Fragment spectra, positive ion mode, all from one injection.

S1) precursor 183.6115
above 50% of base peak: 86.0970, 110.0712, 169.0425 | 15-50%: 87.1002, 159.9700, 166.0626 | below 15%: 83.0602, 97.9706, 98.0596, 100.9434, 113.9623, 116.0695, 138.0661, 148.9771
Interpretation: No formula scored well. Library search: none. It comes off at 0.6 min.

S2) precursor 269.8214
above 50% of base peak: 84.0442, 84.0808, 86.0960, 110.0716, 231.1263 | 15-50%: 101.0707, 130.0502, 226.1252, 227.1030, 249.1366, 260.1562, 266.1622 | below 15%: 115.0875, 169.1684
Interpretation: No formula scored well. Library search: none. It comes off at 0.6 min.

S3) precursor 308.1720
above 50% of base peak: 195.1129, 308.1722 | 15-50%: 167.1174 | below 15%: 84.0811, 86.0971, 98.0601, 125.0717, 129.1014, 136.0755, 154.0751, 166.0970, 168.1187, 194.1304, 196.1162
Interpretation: Ion C14H22N5O3+, likely [M+H]+ of C14H21N5O3; structure open. Estimated probability 0.82. It comes off at 0.6 min.

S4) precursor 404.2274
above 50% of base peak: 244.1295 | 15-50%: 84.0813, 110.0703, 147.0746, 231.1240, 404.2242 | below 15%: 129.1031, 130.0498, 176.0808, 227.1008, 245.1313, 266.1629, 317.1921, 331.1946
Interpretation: Fragments with one fitting formula: 147.0746 C5H11N2O3+, 84.0813 C5H10N+. No formula scored well. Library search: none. It comes off at 0.6 min.

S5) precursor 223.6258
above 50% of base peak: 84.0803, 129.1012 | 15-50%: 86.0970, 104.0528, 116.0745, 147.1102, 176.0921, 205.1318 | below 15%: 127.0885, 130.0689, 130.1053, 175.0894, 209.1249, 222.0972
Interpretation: No formula scored well. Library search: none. It comes off at 0.6 min.

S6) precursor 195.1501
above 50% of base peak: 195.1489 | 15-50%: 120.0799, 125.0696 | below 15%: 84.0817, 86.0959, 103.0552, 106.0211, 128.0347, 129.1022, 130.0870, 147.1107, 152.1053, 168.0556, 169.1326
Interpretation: The ion is C11H19N2O+. This scan alone may not settle the call. Estimated probability 0.95. It comes off at 0.6 min.

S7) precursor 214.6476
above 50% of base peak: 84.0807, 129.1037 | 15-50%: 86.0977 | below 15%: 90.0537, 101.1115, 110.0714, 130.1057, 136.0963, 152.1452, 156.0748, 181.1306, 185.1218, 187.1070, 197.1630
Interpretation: No formula scored well. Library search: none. It comes off at 0.6 min.

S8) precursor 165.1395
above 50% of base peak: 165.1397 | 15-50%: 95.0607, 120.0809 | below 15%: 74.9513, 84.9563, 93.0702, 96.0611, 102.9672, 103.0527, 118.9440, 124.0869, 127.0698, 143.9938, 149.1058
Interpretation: Neutral losses: C2H7N to 120.0809. Tentative composition C10H17N2+. Estimated probability 0.57. It comes off at 0.6 min.

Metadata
Study organism: Escherichia coli
Mass spectrometer: maXis 4G
Study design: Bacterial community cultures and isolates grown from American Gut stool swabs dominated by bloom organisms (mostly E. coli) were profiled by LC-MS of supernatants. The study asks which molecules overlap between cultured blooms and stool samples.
Extract: solid-phase extraction, methanol eluate
Medium: tryptic soy broth
Material: culture supernatant
Title: AMG Bloom Attack
